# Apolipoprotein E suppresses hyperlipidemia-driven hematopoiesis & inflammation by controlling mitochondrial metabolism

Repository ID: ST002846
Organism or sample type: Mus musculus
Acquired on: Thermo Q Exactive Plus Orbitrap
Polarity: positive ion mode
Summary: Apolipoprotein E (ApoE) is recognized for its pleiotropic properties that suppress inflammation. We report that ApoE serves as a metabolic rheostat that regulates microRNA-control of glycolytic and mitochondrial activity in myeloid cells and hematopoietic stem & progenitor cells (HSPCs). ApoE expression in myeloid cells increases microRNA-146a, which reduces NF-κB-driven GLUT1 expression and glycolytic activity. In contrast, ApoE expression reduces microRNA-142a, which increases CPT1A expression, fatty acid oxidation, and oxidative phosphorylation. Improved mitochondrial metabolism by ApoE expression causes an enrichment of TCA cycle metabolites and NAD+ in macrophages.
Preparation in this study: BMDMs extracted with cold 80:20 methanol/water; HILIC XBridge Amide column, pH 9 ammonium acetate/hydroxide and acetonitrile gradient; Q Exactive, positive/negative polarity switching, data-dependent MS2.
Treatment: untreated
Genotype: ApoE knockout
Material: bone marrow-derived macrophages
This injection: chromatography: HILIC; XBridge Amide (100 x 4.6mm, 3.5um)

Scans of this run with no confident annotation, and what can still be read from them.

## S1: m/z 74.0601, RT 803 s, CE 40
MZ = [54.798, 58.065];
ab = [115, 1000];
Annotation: Composition C3H8NO+; not identified further. This scan alone may not settle the call.

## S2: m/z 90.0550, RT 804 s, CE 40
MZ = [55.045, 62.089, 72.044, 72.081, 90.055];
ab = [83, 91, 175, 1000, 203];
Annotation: Composition C3H8NO2+; not identified further. May be an in-source fragment. Much of the strong signal is not assigned to this ion.

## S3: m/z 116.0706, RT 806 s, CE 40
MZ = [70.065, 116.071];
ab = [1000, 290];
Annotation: Tentatively Proline, O=C(O)C1CCCN1 (C5H9NO2, [M+H]+). Likely class: Carboxylic acids and derivatives.
Assigned peaks: 70.065 = C4H8N+ loss of CH2O2 | 116.071 = C5H10NO2+ (precursor)
Possible structures for C5H9NO2 [M+H]+ (probability): Proline, O=C(O)C1CCCN1 (0.52) | something else (0.48)

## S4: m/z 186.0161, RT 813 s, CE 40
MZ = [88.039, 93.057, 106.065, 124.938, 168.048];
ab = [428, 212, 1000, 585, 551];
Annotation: Composition C3H9NO6P+; not identified further. The spectrum may be mixed.

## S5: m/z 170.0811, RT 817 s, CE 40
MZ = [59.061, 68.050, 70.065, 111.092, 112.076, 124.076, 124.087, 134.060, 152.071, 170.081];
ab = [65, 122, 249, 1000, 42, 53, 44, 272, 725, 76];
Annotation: Composition C8H12NO3+; not identified further. Likely class: Pyridines and derivatives. The spectrum may be mixed.
Assigned peaks: 68.050 = C4H6N+ | 70.065 = C4H8N+ | 112.076 = C6H10NO+ loss of C2H2O2 | 124.076 = C7H10NO+ loss of CH2O2 | 134.060 = C8H8NO+ loss of 2 H2O | 152.071 = C8H10NO2+ loss of H2O | 170.081 = C8H12NO3+ (precursor)

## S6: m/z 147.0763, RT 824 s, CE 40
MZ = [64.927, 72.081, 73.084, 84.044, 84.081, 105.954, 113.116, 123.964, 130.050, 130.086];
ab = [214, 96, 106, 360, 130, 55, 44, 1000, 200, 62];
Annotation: Composition C5H11N2O3+; not identified further. Much of the strong signal is not assigned to this ion. The spectrum may be mixed.

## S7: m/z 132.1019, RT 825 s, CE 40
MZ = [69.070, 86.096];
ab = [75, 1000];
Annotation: [M+H]+ of C6H13NO2; a weak lead is Isoleucine, CCC(C)C(N)C(=O)O or something close to it. Likely class: Carboxylic acids and derivatives.
Assigned peaks: 69.070 = C5H9+ loss of CH5NO2 | 86.096 = C5H12N+ loss of CH2O2
Possible structures for C6H13NO2 [M+H]+ (probability): Isoleucine, CCC(C)C(N)C(=O)O (0.26) | Leucine, CC(C)CC(N)C(=O)O (0.09) | Norleucine, CCCCC(N)C(=O)O (0.03) | something else (0.62)

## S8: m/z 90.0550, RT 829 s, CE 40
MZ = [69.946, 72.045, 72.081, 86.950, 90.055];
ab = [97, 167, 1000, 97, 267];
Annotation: Tentative composition C3H8NO2+. May be an in-source fragment. Much of the strong signal is not assigned to this ion.
